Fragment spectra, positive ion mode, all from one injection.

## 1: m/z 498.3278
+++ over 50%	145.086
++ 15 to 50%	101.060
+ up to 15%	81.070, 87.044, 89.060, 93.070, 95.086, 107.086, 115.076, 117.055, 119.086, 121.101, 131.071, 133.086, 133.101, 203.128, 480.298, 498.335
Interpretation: Likely formula C23H44O10 ([M+NH4]+, ion C23H48NO10+). (p = 0.81). tR 590 s.
Peaks: 81.070 C6H9+ | 87.044 C4H7O2+ | 89.060 C4H9O2+ | 93.070 C7H9+ | 95.086 C7H11+ | 101.060 C5H9O2+ | 107.086 C8H11+ | 115.076 C6H11O2+ | 117.055 C5H9O3+ | 119.086 C9H11+ | 121.101 C9H13+ | 131.071 C6H11O3+ | 145.086 C7H13O3+ | 203.128 C10H19O4+

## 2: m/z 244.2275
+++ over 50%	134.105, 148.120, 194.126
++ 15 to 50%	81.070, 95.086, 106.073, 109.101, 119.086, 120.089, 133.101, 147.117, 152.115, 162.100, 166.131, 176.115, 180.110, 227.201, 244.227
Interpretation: Composition C14H30NO2+; not identified further. Much of the strong signal is not assigned to this ion. tR 590 s.

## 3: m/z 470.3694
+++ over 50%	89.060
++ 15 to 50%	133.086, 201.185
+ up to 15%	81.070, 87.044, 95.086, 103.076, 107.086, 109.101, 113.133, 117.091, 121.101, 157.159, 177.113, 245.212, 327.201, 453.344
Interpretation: [M+NH4]+ of C23H48O8; a weak lead is CCCCCCCCCOCCOCCOCCOCCOCCOCCOCCO or something close to it. (p = 0.51). tR 591 s.
Ranked candidates for C23H48O8 [M+NH4]+: CCCCCCCCCOCCOCCOCCOCCOCCOCCOCCO (0.27) | not listed (0.73)
Peaks: 81.070 C6H9+ | 87.044 C4H7O2+ | 89.060 C4H9O2+ | 95.086 C7H11+ | 103.076 C5H11O2+ | 107.086 C8H11+ | 109.101 C8H13+ | 113.133 C8H17+ | 117.091 C6H13O2+ | 121.101 C9H13+ | 157.159 C10H21O+ | 177.113 C8H17O4+ | 201.185 C12H25O2+ | 245.212 C14H29O3+ | 327.201 C14H31O8+ (loss of C9H21N) | 453.344 C23H49O8+ (loss of NH3)

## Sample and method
Source given for the study: environmental samples
Acquired on: Q Exactive
Material: coastal water dissolved organic matter (PPL extract)
Study: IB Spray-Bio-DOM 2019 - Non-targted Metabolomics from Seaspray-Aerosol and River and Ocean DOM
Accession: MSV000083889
